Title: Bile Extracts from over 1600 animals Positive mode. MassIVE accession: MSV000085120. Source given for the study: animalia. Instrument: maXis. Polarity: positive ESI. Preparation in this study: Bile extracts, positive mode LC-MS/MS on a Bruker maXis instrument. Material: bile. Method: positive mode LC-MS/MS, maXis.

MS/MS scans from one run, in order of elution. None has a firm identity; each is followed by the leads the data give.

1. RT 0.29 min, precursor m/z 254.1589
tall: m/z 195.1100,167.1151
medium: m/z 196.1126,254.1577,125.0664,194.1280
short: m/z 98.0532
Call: [M+H]+ of C11H19N5O2; a weak lead is Verpacamide A, NC(N)=NCCCC1NC(=O)C2CCCN2C1=O or something close to it. (p = 0.57).
Ranked candidates for C11H19N5O2 [M+H]+: 57% Verpacamide A, NC(N)=NCCCC1NC(=O)C2CCCN2C1=O | 43% something else
Fragment ions: 167.1151 = C9H15N2O+ (loss of C2H5N3O) | 194.1280 = C10H16N3O+ (loss of CH4N2O) | 195.1100 = C10H15N2O2+ (loss of CH5N3) | 254.1577 = precursor

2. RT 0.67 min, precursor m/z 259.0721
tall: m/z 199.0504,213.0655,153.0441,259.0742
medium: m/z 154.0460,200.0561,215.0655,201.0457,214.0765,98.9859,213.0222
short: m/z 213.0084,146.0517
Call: Precursor loses CH2O2 to 213.0655, C2H4O2 to 199.0504.

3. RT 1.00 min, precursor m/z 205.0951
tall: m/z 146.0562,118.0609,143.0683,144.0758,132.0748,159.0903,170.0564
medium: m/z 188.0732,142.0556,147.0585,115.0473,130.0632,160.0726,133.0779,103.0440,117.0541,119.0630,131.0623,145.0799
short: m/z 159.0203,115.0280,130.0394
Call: Tentative composition C11H13N2O2+. A better scan would help confirm this. Some main peaks are unassigned, so the spectrum may be mixed.

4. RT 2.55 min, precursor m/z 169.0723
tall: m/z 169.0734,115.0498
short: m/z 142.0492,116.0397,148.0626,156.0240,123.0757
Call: Formula candidates: C6H9N4O2+ (score 0.35, explains 40%).

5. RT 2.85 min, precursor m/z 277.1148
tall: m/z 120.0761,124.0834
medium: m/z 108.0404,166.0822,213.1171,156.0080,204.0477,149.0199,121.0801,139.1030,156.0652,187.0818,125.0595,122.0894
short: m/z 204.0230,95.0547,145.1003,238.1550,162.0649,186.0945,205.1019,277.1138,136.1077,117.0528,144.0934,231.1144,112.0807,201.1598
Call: C14H17N2O4+; most likely C14H16N2O4 as [M+H]+. No structure assigned. A better scan would help confirm this. (p = 0.77).
Fragment ions: 125.0595 = C7H9O2+ | 145.1003 = C11H13+ | 156.0652 = C7H10NO3+ | 277.1138 = precursor

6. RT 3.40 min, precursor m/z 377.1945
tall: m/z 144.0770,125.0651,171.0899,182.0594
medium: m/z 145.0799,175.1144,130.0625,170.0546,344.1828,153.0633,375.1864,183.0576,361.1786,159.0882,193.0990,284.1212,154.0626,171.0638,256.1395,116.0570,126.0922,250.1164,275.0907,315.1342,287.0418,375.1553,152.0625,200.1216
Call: Tentative composition C21H29O6+. A better scan would help confirm this. Some main peaks are unassigned, so the spectrum may be mixed.

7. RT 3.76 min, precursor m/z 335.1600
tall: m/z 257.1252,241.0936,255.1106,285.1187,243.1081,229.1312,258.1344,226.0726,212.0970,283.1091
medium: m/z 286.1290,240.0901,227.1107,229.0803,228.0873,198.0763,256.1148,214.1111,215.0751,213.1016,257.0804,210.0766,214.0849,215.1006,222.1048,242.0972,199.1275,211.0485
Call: C17H23N2O5+; most likely C17H22N2O5 as [M+H]+. No structure assigned. (p = 0.70).
Fragment ions: 214.0849 = C13H12NO2+ | 215.1006 = C9H15N2O4+ | 229.0803 = C9H13N2O5+ | 229.1312 = C14H17N2O+ | 241.0936 = C14H13N2O2+ (loss of C3H10O3) | 255.1106 = C15H15N2O2+ (loss of C2H8O3) | 257.0804 = C15H13O4+ (loss of C2H10N2O) | 257.1252 = C15H17N2O2+ (loss of C2H6O3) | 285.1187 = C16H17N2O3+ (loss of CH6O2)

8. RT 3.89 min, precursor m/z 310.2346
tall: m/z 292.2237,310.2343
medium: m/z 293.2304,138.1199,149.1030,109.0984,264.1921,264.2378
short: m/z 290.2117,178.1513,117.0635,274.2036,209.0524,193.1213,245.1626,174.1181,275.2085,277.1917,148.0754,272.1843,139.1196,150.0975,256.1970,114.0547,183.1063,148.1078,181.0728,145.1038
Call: Tentative composition C18H32NO3+. A better scan would help confirm this. (p = 0.73).
Fragment ions: 264.1921 = C16H26NO2+ (loss of C2H6O) | 292.2237 = C18H30NO2+ (loss of H2O) | 310.2343 = precursor

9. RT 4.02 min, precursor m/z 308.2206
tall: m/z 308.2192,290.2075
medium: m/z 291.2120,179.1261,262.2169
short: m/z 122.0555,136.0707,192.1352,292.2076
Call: C18H30NO3+; most likely C18H29NO3 as [M+H]+. No structure assigned. A better scan would help confirm this. (p = 0.93).
Fragment ions: 192.1352 = C12H18NO+ | 290.2075 = C18H28NO2+ (loss of H2O) | 308.2192 = precursor

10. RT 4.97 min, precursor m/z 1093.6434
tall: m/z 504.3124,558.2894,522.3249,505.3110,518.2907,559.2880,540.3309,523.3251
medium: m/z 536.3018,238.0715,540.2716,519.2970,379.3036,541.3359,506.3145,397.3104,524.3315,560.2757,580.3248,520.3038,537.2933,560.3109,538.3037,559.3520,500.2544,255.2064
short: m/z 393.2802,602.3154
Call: Tentative composition C52H100N2NaO16P2+. This ion alone may not settle the call. Some main peaks are unassigned, so the spectrum may be mixed.

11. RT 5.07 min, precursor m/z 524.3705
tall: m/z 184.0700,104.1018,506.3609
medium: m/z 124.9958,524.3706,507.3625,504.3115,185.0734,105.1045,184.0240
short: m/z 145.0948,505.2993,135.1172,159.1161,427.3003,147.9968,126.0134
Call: The ion is C26H55NO7P+. A better scan would help confirm this.

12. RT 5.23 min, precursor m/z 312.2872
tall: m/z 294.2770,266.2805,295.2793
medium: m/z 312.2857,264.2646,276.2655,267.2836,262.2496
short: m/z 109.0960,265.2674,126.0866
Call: C19H38NO2+; most likely C19H37NO2 as [M+H]+. No structure assigned. (p = 0.70).
Fragment ions: 262.2496 = C18H32N+ (loss of CH6O2) | 264.2646 = C18H34N+ (loss of CH4O2) | 266.2805 = C18H36N+ (loss of CH2O2) | 276.2655 = C19H34N+ (loss of 2 H2O) | 294.2770 = C19H36NO+ (loss of H2O) | 312.2857 = precursor

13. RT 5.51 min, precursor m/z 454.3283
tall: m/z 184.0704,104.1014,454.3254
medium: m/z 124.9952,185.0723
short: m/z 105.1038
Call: Probably LPC O-14:0, C22H48NO6P, as [M+H]+. (p = 0.79).
Fragment ions: 184.0704 = C5H15NO4P+ | 454.3254 = precursor

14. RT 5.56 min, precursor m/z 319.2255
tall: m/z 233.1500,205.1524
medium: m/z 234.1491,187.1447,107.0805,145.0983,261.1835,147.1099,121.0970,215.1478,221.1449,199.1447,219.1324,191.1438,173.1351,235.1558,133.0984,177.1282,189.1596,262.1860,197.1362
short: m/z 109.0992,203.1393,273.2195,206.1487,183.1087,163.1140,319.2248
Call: C20H31O3+; most likely C20H30O3 as [M+H]+. No structure assigned. (p = 0.77).
Fragment ions: 109.0992 = C8H13+ | 133.0984 = C10H13+ | 145.0983 = C11H13+ | 187.1447 = C14H19+ | 199.1447 = C15H19+ | 203.1393 = C14H19O+ | 233.1500 = C15H21O2+ (loss of C5H10O) | 261.1835 = C17H25O2+ (loss of C3H6O) | 273.2195 = C19H29O+ (loss of CH2O2) | 319.2248 = precursor

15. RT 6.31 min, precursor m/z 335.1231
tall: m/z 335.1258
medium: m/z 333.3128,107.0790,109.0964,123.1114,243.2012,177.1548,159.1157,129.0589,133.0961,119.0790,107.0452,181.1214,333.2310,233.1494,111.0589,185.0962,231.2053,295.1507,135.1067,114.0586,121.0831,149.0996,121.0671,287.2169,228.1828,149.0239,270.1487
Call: Tentative composition C19H20NaO4+. This ion alone may not settle the call.

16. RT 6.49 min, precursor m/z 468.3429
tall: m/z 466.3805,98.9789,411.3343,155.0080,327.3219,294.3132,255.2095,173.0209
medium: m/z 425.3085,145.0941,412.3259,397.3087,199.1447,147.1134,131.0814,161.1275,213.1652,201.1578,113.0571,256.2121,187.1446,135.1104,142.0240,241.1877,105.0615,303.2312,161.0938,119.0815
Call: Tentative composition C23H51NO6P+. A better scan would help confirm this. Some main peaks are unassigned, so the spectrum may be mixed.

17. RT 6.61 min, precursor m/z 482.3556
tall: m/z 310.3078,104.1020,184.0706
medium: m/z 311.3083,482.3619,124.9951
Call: Tentatively the lipid LPC O-16:0 (C24H52NO6P, [M+H]+). A better scan would help confirm this. (p = 0.66).
Fragment ions: 184.0706 = C5H15NO4P+ | 310.3078 = C20H40NO+

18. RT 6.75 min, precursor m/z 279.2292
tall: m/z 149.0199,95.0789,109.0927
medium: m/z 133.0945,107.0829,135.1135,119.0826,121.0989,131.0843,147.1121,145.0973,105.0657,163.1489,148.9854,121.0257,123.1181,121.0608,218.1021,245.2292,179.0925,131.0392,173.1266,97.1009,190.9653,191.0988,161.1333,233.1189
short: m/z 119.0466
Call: The ion is C18H31O2+. A better scan would help confirm this. Some main peaks are unassigned, so the spectrum may be mixed.

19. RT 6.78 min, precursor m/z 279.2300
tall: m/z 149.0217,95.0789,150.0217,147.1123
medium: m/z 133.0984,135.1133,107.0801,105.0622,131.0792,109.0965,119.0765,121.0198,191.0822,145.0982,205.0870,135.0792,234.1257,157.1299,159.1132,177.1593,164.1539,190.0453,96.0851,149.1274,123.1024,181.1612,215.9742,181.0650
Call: The ion is C18H31O2+. A better scan would help confirm this. Some main peaks are unassigned, so the spectrum may be mixed.
